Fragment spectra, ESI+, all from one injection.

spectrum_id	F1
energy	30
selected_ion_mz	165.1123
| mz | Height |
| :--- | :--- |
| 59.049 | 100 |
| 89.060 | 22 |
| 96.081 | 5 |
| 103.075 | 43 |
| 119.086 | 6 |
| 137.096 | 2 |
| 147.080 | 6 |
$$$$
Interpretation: Candidate ion formulas, none certain: C7H17O4+ (63% of fragment height). The first would be C7H16O4 as [M+H]+. Assuming C7H17O4+: peaks explained: 103.075 C5H11O2+, 89.060 C4H9O2+, 59.049 C3H7O+. Retention 1.2 min.

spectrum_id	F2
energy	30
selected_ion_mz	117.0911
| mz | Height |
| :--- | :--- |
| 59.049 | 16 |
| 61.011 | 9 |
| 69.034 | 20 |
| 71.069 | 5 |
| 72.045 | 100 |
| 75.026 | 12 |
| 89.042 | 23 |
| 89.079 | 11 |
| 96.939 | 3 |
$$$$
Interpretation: C6H13O2+; most likely C6H12O2 as [M+H]+. No structure assigned. Some main peaks are unassigned, so the spectrum may be mixed. The spectrum may be mixed. Retention 1.2 min.

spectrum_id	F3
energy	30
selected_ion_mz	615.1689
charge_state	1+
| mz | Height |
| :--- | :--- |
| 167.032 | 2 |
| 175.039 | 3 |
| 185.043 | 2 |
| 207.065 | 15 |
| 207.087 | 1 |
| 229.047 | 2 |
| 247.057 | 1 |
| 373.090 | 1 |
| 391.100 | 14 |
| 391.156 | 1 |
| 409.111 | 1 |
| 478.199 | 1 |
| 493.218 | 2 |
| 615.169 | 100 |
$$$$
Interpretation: [M+Na]+ of C28H32O14; a weak lead is Disinapoyl Hexoside, COc1cc(C=CC(=O)OC2OC(CO)C(O)C(O)C2OC(=O)C=Cc2cc(OC)c(O)c(OC)c2)cc(OC)c1O or something close to it. Class: Cinnamic acids and derivatives. Estimated probability 0.66. Retention 1.4 min.
Peak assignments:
- 615.169 precursor
- 409.111 C17H22NaO10+
- 391.100 C17H20NaO9+
- 247.057 C11H12NaO5+
- 229.047 C11H10NaO4+
- 207.065 C11H11O4+
- 185.043 C6H10NaO5+
- 175.039 C10H7O3+
- 167.032 C6H8NaO4+
Possible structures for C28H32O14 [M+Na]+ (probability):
- Disinapoyl Hexoside, COc1cc(C=CC(=O)OC2OC(CO)C(O)C(O)C2OC(=O)C=Cc2cc(OC)c(O)c(OC)c2)cc(OC)c1O (66%)
- COc1cc(C=CC(=O)OC2OC(CO)C(O)C(OC(=O)C=Cc3cc(OC)c(O)c(OC)c3)C2O)cc(OC)c1O (13%)
- COc1cc(C=CC(=O)OCC2OC(OC(=O)C=Cc3cc(OC)c(O)c(OC)c3)C(O)C(O)C2O)cc(OC)c1O (4%)
- none of these (17%)

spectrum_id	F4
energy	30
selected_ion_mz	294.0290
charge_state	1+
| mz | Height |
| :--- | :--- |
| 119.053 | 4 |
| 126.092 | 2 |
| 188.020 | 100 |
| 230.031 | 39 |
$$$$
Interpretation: Ion formula probably C10H16NO3S3+. Estimated probability 0.57. Retention 1.4 min.
Peak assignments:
- 230.031 C9H12NO2S2+ (CH4OS lost)
- 188.020 C7H10NOS2+ (C3H6O2S lost)

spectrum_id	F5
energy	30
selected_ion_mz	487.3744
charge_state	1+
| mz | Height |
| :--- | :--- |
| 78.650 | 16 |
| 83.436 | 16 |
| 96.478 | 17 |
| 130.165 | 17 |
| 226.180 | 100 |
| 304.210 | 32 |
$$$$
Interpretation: Ion formula probably C26H51N2O6+. This scan alone may not settle the call. Estimated probability 0.70. Retention 1.3 min.
Peak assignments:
- 226.180 C13H24NO2+

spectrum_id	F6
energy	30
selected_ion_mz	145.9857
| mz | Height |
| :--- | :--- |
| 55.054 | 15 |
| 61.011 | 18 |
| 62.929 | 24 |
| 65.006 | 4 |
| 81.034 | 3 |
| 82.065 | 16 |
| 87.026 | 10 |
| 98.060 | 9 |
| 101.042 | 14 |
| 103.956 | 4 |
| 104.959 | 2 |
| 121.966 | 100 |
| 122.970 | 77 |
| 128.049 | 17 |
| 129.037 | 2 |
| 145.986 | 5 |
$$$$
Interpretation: No confident match or formula. The spectrum may be mixed. Retention 1.7 min.

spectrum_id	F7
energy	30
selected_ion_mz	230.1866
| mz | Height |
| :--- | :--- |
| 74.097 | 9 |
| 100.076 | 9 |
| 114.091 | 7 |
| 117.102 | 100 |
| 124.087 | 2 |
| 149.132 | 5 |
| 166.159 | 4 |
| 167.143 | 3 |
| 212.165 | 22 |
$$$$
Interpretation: Ion formula probably C11H24N3O2+. Estimated probability 0.89. Retention 1.3 min.
Peak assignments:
- 117.102 C5H13N2O+ (C6H11NO lost)
- 114.091 C6H12NO+ (C5H12N2O lost)
- 100.076 C5H10NO+ (C6H14N2O lost)
- 74.097 C4H12N+ (C7H12N2O2 lost)

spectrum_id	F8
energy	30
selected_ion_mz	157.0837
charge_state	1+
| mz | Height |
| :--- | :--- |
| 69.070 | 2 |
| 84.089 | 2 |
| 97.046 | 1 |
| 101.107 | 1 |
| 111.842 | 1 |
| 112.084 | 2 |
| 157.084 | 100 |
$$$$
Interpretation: Composition C6H14NaO3+; not identified further. This ion alone may not settle the call. Retention 1.3 min.

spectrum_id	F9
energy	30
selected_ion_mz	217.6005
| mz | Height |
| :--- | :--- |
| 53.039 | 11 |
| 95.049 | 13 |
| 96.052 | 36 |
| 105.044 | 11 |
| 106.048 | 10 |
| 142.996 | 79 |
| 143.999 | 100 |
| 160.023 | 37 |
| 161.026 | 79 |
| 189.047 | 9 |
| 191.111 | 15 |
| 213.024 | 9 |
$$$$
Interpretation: Unassigned. Retention 1.2 min.

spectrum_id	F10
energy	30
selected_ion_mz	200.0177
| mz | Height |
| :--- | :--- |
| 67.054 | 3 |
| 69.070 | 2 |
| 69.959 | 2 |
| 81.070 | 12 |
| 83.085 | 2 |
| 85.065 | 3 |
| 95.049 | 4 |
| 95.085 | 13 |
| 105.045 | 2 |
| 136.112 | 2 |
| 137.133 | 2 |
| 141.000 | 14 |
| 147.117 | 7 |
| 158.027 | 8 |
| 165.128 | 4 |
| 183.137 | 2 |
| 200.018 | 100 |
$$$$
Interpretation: Composition C6H11NNaOS2+; not identified further. This ion alone may not settle the call. Retention 1.1 min.

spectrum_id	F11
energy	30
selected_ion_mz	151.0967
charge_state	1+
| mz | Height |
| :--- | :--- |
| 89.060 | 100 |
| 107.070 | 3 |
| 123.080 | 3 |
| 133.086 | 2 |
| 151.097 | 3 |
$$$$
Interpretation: [M+H]+ of C6H14O4, probably Triethylene glycol, OCCOCCOCCO. Class: Organooxygen compounds. Estimated probability 0.73. Retention 1.6 min.
Peak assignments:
- 151.097 precursor
- 89.060 C4H9O2+ (*CCOCCO)
Possible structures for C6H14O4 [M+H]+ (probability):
- Triethylene glycol, OCCOCCOCCO (73%)
- none of these (27%)

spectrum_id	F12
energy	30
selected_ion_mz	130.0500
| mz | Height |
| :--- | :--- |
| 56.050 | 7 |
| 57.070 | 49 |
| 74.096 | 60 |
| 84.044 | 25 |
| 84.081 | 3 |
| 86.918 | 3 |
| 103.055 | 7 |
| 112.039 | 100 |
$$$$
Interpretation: C5H8NO3+; most likely C5H7NO3 as [M+H]+. No structure assigned. Estimated probability 0.71. The spectrum may be mixed. Retention 1.4 min.
Peak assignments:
- 112.039 C5H6NO2+ (H2O lost)
- 84.044 C4H6NO+ (CH2O2 lost)
- 56.050 C3H6N+ (C2H2O3 lost)

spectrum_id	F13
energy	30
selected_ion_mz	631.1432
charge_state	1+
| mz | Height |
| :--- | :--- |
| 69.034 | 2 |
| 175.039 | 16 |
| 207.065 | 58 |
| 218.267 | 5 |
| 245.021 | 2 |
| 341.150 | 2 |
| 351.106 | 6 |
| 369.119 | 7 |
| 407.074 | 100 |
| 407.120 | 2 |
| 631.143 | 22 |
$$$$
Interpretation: [M+K]+ of C28H32O14; a weak lead is Disinapoyl Hexoside, COc1cc(C=CC(=O)OC2OC(CO)C(O)C(O)C2OC(=O)C=Cc2cc(OC)c(O)c(OC)c2)cc(OC)c1O or something close to it. Class: Cinnamic acids and derivatives. Estimated probability 0.50. Retention 1.5 min.
Peak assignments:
- 631.143 precursor
- 407.074 C17H20KO9+
- 369.119 C17H21O9+
- 351.106 C12H24KO9+
- 207.065 C11H11O4+
- 175.039 C10H7O3+
Possible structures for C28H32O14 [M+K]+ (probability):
- Disinapoyl Hexoside, COc1cc(C=CC(=O)OC2OC(CO)C(O)C(O)C2OC(=O)C=Cc2cc(OC)c(O)c(OC)c2)cc(OC)c1O (50%)
- COc1cc(C=CC(=O)OC2OC(CO)C(O)C(OC(=O)C=Cc3cc(OC)c(O)c(OC)c3)C2O)cc(OC)c1O (9%)
- COc1cc(C=CC(=O)OCC2OC(OC(=O)C=Cc3cc(OC)c(O)c(OC)c3)C(O)C(O)C2O)cc(OC)c1O (4%)
- none of these (37%)

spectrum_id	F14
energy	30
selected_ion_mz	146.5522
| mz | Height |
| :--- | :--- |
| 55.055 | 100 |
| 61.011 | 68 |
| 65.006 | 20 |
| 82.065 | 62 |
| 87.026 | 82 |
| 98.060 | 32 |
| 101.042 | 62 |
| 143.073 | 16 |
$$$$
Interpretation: Not annotated. The spectrum may be mixed. Retention 1.2 min.

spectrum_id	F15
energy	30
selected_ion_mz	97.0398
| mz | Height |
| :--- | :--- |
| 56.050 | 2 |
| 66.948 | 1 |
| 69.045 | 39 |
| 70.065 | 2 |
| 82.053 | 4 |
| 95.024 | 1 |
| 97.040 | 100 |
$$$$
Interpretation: C4H5N2O+; most likely C4H4N2O as [M+H]+. No structure assigned. This scan alone may not settle the call. Estimated probability 0.86. Retention 1.4 min.
Peak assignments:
- 97.040 precursor
- 69.045 C3H5N2+ (CO lost)
Possible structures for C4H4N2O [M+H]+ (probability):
- 1H-imidazole-5-carbaldehyde, O=Cc1cnc[nH]1 (12%)
- none of these (88%)

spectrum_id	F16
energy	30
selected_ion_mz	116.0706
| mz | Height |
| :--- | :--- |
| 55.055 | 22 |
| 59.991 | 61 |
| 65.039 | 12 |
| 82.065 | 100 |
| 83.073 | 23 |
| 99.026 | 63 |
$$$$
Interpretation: Composition C5H10NO2+; not identified further. The spectrum may be mixed. Retention 1.6 min.

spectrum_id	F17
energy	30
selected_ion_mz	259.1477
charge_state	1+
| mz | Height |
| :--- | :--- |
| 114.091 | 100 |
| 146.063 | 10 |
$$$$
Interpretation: Ion formula probably C12H23N2O2S+. Estimated probability 0.60. Retention 1.3 min.
Peak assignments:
- 146.063 C6H12NOS+ (C6H11NO lost)
- 114.091 C6H12NO+ (C6H11NOS lost)

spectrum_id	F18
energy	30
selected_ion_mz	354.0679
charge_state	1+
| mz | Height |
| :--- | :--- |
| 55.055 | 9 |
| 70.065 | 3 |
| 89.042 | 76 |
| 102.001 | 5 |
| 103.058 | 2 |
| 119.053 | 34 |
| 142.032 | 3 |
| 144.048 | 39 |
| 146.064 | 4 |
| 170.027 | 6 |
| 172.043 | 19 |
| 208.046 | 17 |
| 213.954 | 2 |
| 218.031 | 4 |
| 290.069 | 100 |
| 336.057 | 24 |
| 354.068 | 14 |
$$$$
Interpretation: Losses from the precursor: H2O to 336.057. Small ions: 55.055 C4H7+. Candidate ion formulas, none certain: C12H20NO7S2+ (96% of fragment height). Retention 1.5 min.

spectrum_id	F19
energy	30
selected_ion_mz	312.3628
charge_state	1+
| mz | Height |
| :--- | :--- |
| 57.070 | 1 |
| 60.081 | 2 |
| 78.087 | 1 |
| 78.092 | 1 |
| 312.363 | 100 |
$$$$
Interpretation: Ion formula probably C21H46N+. Class: Organonitrogen compounds. Estimated probability 0.81. Retention 1.6 min.
Peak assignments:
- 312.363 precursor
- 60.081 C3H10N+
- 57.070 C4H9+
Possible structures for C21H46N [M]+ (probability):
- trimethyl(octadecyl)azanium, CCCCCCCCCCCCCCCCCC[N+](C)(C)C (22%)
- none of these (78%)

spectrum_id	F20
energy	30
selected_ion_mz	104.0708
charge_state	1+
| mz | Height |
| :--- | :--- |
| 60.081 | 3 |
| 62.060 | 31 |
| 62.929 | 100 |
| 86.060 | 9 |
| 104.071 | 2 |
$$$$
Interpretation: Composition C4H10NO2+; not identified further. Some main peaks are unassigned, so the spectrum may be mixed. Retention 1.7 min.

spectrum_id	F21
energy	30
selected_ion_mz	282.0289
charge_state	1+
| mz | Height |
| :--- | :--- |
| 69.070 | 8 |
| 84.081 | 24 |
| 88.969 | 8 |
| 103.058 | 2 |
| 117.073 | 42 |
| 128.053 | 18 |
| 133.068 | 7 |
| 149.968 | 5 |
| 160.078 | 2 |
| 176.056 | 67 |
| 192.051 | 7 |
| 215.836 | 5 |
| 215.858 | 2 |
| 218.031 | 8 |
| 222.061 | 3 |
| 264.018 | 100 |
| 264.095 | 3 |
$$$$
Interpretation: Losses from the precursor: H2O to 264.018. Small ions: 84.081 C5H10N+, 69.070 C5H9+. Often a marker: 84.081 (lysine or pipecolate immonium); isomers are possible. Retention 1.4 min.

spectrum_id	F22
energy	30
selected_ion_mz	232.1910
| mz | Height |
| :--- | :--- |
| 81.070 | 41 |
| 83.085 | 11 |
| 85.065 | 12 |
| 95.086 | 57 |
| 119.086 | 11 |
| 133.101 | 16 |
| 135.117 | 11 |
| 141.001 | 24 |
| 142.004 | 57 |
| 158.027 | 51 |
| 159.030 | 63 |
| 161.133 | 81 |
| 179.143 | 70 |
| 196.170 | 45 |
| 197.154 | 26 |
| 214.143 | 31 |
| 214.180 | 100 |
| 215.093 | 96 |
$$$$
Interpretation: Ion formula probably C12H26NO3+. Estimated probability 0.85. Retention 1.5 min.
Peak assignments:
- 214.180 C12H24NO2+ (H2O lost)
- 197.154 C12H21O2+ (H2O + NH3 lost)
- 196.170 C12H22NO+ (2 H2O lost)
- 179.143 C12H19O+ (2 H2O + NH3 lost)
- 161.133 C12H17+ (H9NO3 lost)
- 135.117 C10H15+ (C2H11NO3 lost)
- 133.101 C10H13+ (C2H13NO3 lost)
- 119.086 C9H11+ (C3H15NO3 lost)
- 95.086 C7H11+ (C5H15NO3 lost)
- 85.065 C5H9O+ (C7H17NO2 lost)
- 83.085 C6H11+ (C6H15NO3 lost)
- 81.070 C6H9+ (C6H17NO3 lost)

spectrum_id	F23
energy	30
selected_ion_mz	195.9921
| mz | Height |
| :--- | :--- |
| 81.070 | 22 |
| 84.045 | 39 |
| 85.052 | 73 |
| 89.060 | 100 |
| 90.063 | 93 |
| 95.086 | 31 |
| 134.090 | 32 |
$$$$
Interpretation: Unknown. The spectrum may be mixed. Retention 1.4 min.

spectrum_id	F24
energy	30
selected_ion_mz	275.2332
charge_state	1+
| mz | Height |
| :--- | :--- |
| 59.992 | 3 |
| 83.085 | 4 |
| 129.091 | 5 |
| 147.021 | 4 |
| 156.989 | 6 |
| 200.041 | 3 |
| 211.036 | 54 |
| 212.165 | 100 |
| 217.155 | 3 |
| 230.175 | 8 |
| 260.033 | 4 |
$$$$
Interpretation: Ion formula probably C14H31N2O3+. This ion alone may not settle the call. Estimated probability 0.88. Retention 1.3 min.
Peak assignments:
- 230.175 C12H24NO3+ (C2H7N lost)
- 212.165 C12H22NO2+ (C2H9NO lost)
- 129.091 C7H13O2+ (C7H18N2O lost)
- 83.085 C6H11+ (C8H20N2O3 lost)

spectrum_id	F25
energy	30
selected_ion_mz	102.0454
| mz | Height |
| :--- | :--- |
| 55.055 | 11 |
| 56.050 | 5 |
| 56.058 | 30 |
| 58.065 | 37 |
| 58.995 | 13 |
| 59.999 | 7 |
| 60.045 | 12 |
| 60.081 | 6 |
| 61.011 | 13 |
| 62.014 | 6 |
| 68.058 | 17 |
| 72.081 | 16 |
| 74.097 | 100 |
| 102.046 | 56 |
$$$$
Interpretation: No confident match or formula. The spectrum may be mixed. Retention 1.2 min.

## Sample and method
Sample origin: Arabidopsis thaliana
Acquired on: Thermo Q Exactive HF hybrid Orbitrap
Sample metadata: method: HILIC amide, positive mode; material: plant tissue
Title: Arabidopsis Nit1 knockout metabolomics
